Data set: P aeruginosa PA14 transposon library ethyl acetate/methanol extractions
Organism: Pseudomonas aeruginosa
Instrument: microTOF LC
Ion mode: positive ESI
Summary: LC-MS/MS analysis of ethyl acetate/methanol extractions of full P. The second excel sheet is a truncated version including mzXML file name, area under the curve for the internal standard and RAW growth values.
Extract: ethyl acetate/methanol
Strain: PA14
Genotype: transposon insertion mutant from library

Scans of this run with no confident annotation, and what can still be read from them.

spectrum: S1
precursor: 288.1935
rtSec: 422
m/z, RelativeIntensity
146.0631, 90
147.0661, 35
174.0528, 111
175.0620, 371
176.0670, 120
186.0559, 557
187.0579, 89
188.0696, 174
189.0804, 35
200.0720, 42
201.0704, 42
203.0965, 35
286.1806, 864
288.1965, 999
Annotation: Tentative composition C18H26NO2+.

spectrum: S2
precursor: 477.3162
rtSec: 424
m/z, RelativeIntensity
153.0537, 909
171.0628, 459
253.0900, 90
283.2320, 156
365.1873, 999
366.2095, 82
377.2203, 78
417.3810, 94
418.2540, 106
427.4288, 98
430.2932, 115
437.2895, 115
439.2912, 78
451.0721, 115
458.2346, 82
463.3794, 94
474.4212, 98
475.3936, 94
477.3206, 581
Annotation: Tentative composition C26H46NaO6+. This scan alone may not settle the call.

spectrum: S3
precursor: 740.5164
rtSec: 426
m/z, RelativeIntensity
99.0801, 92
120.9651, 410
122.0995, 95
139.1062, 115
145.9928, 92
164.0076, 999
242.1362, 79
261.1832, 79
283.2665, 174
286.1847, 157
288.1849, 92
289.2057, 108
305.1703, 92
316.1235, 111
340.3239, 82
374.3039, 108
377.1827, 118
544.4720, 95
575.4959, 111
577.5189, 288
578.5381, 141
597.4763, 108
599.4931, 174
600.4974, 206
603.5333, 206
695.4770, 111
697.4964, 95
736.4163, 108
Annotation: A weak lead: PE 34:1, C39H76NO8P, [M+Na]+.
Peak formulas, by exact mass: 99.0801 C6H11O+; 164.0076 C2H8NNaO4P+; 305.1703 C16H26NaO4+; 340.3239 C21H42NO2+; 603.5333 C37H72NaO4+
